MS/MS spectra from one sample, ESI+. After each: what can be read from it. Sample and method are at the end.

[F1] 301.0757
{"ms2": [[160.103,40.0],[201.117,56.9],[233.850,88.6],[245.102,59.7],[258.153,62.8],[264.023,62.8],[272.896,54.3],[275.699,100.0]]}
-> Ion formula C18H15NaOP+; adduct and structure open. This ion alone may not settle the call. Much of the strong signal is not assigned to this ion. The spectrum may be mixed. It comes off at 10.5 min. Collision energy 15.

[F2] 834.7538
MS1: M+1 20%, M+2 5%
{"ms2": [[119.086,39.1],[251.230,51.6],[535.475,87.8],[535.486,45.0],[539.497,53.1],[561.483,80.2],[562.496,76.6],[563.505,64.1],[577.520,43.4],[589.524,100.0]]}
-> Ion formula C52H100NO6+; adduct and structure open. It comes off at 11.8 min. Collision energy 15.

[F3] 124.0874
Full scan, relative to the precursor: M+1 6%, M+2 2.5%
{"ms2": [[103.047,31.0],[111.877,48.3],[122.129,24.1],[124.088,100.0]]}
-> Tentative composition C6H10N3+. A better scan would help confirm this. Much of the strong signal is not assigned to this ion. It comes off at 11.6 min. Collision energy 15.

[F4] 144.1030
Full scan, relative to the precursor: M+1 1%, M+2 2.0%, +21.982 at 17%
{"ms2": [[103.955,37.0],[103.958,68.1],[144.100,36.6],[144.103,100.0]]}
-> Ion formula C7H14NO2+; adduct and structure open. A better scan would help confirm this. It comes off at 11.3 min. Collision energy 15.

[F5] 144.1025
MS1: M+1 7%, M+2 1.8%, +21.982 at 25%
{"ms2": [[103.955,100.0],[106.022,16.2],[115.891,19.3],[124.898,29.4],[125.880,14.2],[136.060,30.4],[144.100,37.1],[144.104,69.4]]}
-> Tentative composition C7H14NO2+. A better scan would help confirm this. Much of the strong signal is not assigned to this ion. It comes off at 10.7 min. Collision energy 15.

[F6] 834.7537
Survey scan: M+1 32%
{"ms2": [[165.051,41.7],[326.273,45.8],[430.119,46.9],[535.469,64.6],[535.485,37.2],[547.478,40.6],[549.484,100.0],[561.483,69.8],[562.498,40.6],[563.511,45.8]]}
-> Ion formula C52H100NO6+; adduct and structure open. It comes off at 11.2 min. Collision energy 15.

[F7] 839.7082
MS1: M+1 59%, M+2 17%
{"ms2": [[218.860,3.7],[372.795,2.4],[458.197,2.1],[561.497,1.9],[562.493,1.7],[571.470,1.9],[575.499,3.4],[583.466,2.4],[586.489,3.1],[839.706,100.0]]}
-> Tentative composition C52H96NaO6+. This ion alone may not settle the call. It comes off at 11.6 min. Collision energy 15.

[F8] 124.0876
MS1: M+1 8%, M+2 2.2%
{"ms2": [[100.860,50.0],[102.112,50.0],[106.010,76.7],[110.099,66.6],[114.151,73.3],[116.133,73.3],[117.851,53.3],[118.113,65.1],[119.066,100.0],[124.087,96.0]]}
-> Ion formula C6H10N3+; adduct and structure open. A better scan would help confirm this. Much of the strong signal is not assigned to this ion. It comes off at 10.9 min. Collision energy 15.

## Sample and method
MS platform: Waters SYNAPT G2-S
